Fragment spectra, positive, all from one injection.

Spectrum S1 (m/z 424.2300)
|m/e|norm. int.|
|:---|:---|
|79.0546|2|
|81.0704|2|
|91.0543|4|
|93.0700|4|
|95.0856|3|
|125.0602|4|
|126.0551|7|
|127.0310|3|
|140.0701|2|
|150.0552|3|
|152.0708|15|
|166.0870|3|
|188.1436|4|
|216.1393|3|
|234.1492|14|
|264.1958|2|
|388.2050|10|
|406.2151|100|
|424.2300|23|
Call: Small ions: 152.0708 C8H10NO2+, 126.0551 C6H8NO2+. Elutes at 5.7 min.

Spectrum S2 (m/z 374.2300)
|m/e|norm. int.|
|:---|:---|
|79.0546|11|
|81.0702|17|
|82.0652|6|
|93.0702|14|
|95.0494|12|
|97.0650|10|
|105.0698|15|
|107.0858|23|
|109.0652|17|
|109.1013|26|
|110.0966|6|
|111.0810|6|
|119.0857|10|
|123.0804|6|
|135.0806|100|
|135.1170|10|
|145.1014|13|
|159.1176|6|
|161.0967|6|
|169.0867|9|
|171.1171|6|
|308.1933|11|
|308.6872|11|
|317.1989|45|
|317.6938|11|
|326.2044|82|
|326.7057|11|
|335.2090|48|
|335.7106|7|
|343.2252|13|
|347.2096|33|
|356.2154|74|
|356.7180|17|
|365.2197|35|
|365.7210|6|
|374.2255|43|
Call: Small ions: 171.1171 C13H15+, 159.1176 C12H15+, 145.1014 C11H13+, 135.1170 C10H15+, 135.0806 C9H11O+, 123.0804 C8H11O+, 119.0857 C9H11+, 111.0810 C7H11O+, 110.0966 C7H12N+, 109.1013 C8H13+, 109.0652 C7H9O+, 107.0858 C8H11+, 105.0698 C8H9+, 97.0650 C6H9O+, 95.0494 C6H7O+, 93.0702 C7H9+, 82.0652 C5H8N+, 81.0702 C6H9+, 79.0546 C6H7+. Elutes at 5.6 min.

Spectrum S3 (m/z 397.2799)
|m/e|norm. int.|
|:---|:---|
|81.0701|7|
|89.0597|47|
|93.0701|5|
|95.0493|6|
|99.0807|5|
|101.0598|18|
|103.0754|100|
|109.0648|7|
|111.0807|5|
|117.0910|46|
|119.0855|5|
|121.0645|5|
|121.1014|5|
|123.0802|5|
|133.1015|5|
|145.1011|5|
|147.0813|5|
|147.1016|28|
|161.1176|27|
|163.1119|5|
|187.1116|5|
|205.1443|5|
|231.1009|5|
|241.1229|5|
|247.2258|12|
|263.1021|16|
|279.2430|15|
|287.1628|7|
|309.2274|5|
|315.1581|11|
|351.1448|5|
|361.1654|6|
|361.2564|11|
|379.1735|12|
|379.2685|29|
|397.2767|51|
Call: Precursor loses H2O to 379.2685. Formula candidates: C19H41O8+ 0.90. The first would be C19H40O8 as [M+H]+. Assuming C19H41O8+: assigned ions: 379.2685 C19H39O7+, 309.2274 C15H33O6+, 205.1443 C10H21O4+, 187.1116 C13H15O+, 163.1119 C11H15O+, 161.1176 C8H17O3+, 147.1016 C7H15O3+, 147.0813 C10H11O+, 145.1011 C11H13+, 133.1015 C10H13+, 123.0802 C8H11O+, 121.1014 C9H13+, 121.0645 C8H9O+, 119.0855 C9H11+, 117.0910 C6H13O2+, 111.0807 C7H11O+, 109.0648 C7H9O+, 103.0754 C5H11O2+, 101.0598 C5H9O2+, 99.0807 C6H11O+, 95.0493 C6H7O+, 93.0701 C7H9+, 89.0597 C4H9O2+, 81.0701 C6H9+. Elutes at 5.7 min.

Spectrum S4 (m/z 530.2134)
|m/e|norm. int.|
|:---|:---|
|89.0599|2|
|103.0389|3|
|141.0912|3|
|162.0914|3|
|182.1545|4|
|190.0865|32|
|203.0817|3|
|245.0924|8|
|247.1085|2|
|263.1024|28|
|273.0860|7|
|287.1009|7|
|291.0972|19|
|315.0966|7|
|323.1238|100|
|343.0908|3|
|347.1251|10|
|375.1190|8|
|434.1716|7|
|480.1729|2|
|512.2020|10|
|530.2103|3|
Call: Tentative composition C26H32N3O9+. (p = 0.51). Elutes at 5.8 min.
Annotated peaks: 190.0865 = C11H12NO2+; 245.0924 = C13H13N2O3+; 263.1024 = C13H15N2O4+; 291.0972 = C14H15N2O5+; 323.1238 = C15H19N2O6+; 347.1251 = C17H19N2O6+ loss of C9H13NO3; 375.1190 = C18H19N2O7+ loss of C8H13NO2; 434.1716 = C24H24N3O5+ loss of C2H8O4; 512.2020 = C26H30N3O8+ loss of H2O; 530.2103 = C26H32N3O9+ precursor

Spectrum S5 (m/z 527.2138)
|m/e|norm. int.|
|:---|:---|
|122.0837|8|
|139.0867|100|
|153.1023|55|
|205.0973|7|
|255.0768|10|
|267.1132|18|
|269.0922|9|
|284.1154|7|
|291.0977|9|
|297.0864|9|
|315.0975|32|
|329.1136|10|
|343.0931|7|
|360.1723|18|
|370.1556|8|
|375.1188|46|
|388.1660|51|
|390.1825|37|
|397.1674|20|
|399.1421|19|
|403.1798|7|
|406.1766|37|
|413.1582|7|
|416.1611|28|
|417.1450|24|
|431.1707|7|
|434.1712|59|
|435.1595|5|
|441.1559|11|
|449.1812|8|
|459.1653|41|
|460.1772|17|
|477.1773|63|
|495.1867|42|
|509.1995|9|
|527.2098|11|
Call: Precursor loses CH4O to 495.1867. Small ions: 153.1023 C8H13N2O+, 139.0867 C7H11N2O+. Formula candidates: C26H31N4O8+ 0.47. Elutes at 5.8 min.

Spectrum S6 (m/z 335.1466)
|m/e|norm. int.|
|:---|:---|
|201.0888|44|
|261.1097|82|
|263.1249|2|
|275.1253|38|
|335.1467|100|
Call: Ion C16H24NaO6+, likely [M+Na]+ of C16H24O6; structure open. (p = 0.89). Elutes at 5.7 min.
Annotated peaks: 201.0888 = C11H14NaO2+ loss of C5H10O4; 261.1097 = C13H18NaO4+ loss of C3H6O2; 275.1253 = C14H20NaO4+ loss of C2H4O2; 335.1467 = C16H24NaO6+ precursor

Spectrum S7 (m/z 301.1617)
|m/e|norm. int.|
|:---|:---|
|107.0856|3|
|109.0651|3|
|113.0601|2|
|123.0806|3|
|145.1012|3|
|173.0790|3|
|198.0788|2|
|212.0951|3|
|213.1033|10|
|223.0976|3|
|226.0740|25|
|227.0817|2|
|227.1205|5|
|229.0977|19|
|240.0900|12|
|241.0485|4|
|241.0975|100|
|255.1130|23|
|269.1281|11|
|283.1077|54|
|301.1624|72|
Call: Tentative composition C13H26NaO6+. Another ion of the same compound would help confirm this. Some main peaks are unassigned, so the spectrum may be mixed. Elutes at 5.8 min.

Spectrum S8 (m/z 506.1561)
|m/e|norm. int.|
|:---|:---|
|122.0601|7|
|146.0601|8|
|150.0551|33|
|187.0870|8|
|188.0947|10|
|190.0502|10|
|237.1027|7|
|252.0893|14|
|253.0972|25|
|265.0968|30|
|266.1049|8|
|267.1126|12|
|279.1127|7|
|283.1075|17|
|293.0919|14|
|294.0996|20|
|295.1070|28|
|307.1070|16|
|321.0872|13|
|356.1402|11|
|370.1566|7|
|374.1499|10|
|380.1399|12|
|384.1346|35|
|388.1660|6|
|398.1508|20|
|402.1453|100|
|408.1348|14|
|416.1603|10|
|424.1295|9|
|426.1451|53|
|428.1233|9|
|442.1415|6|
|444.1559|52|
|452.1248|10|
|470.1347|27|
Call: Likely metal adduct ion. (p = 0.66). Elutes at 5.7 min.

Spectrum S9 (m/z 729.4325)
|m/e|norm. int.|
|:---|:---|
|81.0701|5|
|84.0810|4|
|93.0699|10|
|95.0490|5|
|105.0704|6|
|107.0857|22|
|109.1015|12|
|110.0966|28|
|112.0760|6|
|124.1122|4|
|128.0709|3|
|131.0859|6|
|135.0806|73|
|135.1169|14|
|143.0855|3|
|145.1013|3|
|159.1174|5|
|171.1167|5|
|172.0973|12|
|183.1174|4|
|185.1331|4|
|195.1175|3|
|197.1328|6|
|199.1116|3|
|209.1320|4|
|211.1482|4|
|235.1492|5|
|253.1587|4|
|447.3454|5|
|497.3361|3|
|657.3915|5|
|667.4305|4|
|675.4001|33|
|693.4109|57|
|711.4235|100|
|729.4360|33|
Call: Ion C40H61N2O10+, likely [M+H]+ of C40H60N2O10; structure open. (p = 0.76). Elutes at 5.6 min.
Annotated peaks: 81.0701 = C6H9+; 84.0810 = C5H10N+; 93.0699 = C7H9+; 95.0490 = C6H7O+; 105.0704 = C8H9+; 107.0857 = C8H11+; 109.1015 = C8H13+; 110.0966 = C7H12N+; 112.0760 = C6H10NO+; 124.1122 = C8H14N+; 131.0859 = C10H11+; 135.0806 = C9H11O+; 135.1169 = C10H15+; 159.1174 = C12H15+; 171.1167 = C13H15+; 172.0973 = C8H14NO3+; 183.1174 = C14H15+; 185.1331 = C14H17+; 197.1328 = C15H17+; 209.1320 = C16H17+; 235.1492 = C18H19+; 657.3915 = C40H53N2O6+ loss of H8O4; 675.4001 = C40H55N2O7+ loss of 3 H2O; 693.4109 = C40H57N2O8+ loss of 2 H2O; 711.4235 = C40H59N2O9+ loss of H2O; 729.4360 = C40H61N2O10+ precursor

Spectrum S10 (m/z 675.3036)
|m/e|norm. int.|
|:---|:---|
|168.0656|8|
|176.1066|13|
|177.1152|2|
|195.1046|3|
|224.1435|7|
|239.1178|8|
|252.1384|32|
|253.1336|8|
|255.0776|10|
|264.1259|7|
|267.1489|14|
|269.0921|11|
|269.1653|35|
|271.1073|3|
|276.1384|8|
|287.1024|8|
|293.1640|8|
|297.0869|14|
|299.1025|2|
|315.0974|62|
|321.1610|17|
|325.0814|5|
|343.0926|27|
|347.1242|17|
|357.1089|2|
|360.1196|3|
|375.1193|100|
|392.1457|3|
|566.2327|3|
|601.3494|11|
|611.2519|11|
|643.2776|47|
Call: Tentative composition C36H43N4O9+. (p = 0.79). Elutes at 5.7 min.
Annotated peaks: 168.0656 = C8H10NO3+; 176.1066 = C11H14NO+; 224.1435 = C16H18N+; 239.1178 = C15H15N2O+; 252.1384 = C17H18NO+; 253.1336 = C16H17N2O+; 255.0776 = C14H11N2O3+; 267.1489 = C17H19N2O+; 269.0921 = C15H13N2O3+; 269.1653 = C17H21N2O+; 276.1384 = C19H18NO+; 287.1024 = C15H15N2O4+; 297.0869 = C16H13N2O4+; 315.0974 = C16H15N2O5+; 321.1610 = C20H21N2O2+; 325.0814 = C17H13N2O5+; 343.0926 = C17H15N2O6+; 347.1242 = C17H19N2O6+; 375.1193 = C18H19N2O7+; 643.2776 = C35H39N4O8+ loss of CH4O

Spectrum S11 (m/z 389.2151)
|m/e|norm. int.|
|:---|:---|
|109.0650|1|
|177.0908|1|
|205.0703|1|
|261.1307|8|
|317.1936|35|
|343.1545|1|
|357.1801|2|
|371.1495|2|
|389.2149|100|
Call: Tentatively CCCCOCCOCCOCCOCCOCCOCCC(=O)O (C17H34O8, [M+Na]+). Likely class: Carboxylic acids and derivatives. (p = 0.65). Elutes at 5.7 min.
Chance of each structure for C17H34O8 [M+Na]+: CCCCOCCOCCOCCOCCOCCOCCC(=O)O: 0.65; not listed: 0.35
Annotated peaks: 205.0703 = C8H13O6+ loss of C9H21NaO2; 261.1307 = C10H22NaO6+ loss of C7H12O2; 317.1936 = C14H30NaO6+ loss of C3H4O2; 389.2149 = C17H34NaO8+ precursor

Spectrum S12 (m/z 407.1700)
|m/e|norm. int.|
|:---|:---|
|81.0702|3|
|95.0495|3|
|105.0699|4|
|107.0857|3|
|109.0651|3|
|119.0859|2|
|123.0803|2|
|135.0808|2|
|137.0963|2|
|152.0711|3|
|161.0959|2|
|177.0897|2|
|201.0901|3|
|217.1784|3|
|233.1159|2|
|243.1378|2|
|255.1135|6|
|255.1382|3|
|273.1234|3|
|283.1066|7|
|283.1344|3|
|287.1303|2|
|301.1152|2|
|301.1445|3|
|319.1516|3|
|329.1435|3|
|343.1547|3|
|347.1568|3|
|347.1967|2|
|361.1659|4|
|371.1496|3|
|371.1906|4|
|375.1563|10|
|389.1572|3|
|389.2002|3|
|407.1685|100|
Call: The ion is C21H27O8+. Elutes at 5.8 min.

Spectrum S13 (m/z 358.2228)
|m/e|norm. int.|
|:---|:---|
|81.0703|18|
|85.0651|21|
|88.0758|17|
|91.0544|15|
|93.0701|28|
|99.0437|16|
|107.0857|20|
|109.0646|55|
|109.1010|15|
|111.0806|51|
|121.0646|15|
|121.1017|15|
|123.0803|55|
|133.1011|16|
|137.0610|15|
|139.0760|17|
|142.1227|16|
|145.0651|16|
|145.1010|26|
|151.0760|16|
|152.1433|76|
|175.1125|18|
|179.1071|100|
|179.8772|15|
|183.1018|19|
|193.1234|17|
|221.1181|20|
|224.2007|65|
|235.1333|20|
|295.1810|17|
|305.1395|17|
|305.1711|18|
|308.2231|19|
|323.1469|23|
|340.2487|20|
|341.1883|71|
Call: Tentative composition C18H32NO6+. (p = 0.60). Elutes at 5.7 min.
Annotated peaks: 81.0703 = C6H9+; 85.0651 = C5H9O+; 91.0544 = C7H7+; 93.0701 = C7H9+; 99.0437 = C5H7O2+; 107.0857 = C8H11+; 109.0646 = C7H9O+; 109.1010 = C8H13+; 111.0806 = C7H11O+; 121.0646 = C8H9O+; 121.1017 = C9H13+; 123.0803 = C8H11O+; 133.1011 = C10H13+; 139.0760 = C8H11O2+; 145.0651 = C10H9O+; 145.1010 = C11H13+; 151.0760 = C9H11O2+; 152.1433 = C10H18N+; 175.1125 = C12H15O+ loss of C6H17NO5; 179.1071 = C11H15O2+ loss of C7H17NO4; 183.1018 = C10H15O3+ loss of C8H17NO3; 193.1234 = C12H17O2+ loss of C6H15NO4; 224.2007 = C14H26NO+ loss of C4H6O5

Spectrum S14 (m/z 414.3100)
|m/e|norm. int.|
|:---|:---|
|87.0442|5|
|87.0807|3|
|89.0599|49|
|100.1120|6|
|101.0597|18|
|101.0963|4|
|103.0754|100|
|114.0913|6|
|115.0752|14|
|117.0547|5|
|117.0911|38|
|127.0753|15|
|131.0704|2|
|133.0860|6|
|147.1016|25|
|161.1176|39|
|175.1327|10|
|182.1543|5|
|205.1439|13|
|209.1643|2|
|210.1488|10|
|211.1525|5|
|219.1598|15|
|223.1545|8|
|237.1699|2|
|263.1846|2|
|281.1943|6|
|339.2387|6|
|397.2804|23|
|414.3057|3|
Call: Small ions: 161.1176 C8H17O3+, 147.1016 C7H15O3+, 133.0860 C6H13O3+, 127.0753 C7H11O2+, 117.0911 C6H13O2+, 115.0752 C6H11O2+, 114.0913 C6H12NO+, 103.0754 C5H11O2+, 101.0597 C5H9O2+, 100.1120 C6H14N+, 89.0599 C4H9O2+. Often a marker: 89.0599 (polyethylene glycol unit); isomers are possible. Elutes at 5.7 min.

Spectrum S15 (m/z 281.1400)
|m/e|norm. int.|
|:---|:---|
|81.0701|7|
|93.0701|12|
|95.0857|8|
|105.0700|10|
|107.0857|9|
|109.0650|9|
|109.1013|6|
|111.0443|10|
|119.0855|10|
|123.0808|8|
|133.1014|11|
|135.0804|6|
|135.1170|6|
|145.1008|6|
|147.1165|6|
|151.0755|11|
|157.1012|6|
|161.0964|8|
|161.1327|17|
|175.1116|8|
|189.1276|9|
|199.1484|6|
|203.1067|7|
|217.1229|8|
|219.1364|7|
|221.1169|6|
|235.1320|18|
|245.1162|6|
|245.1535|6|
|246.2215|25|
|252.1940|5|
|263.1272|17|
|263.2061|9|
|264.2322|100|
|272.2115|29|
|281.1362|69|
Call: Small ions: 161.1327 C12H17+, 157.1012 C12H13+, 151.0755 C9H11O2+, 147.1165 C11H15+, 145.1008 C11H13+, 135.1170 C10H15+, 135.0804 C9H11O+, 133.1014 C10H13+, 123.0808 C8H11O+, 119.0855 C9H11+, 111.0443 C6H7O2+, 109.1013 C8H13+, 109.0650 C7H9O+, 107.0857 C8H11+, 105.0700 C8H9+, 95.0857 C7H11+, 93.0701 C7H9+, 81.0701 C6H9+. Elutes at 5.6 min.

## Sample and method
Species: Pseudo-nitzschia hasleana
Mass spectrometer: Q-Exactive
Study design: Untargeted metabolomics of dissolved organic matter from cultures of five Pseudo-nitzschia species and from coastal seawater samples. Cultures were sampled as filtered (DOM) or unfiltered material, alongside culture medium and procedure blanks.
Extract: filtered (DOM)
Material: culture dissolved organic matter
Data set: Pseudonitzschia Metabolomes
